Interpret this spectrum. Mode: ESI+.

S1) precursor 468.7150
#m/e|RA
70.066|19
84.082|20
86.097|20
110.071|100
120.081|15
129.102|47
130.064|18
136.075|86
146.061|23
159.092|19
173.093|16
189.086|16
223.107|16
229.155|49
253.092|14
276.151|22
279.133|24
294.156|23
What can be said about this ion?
By mass alone: 159.092 C10H11N2+, 136.075 C8H10NO+, 129.102 C6H13N2O+, 110.071 C5H8N3+. RT 167 s.

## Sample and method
Sample origin: Mus musculus
Acquired on: impact
Preparation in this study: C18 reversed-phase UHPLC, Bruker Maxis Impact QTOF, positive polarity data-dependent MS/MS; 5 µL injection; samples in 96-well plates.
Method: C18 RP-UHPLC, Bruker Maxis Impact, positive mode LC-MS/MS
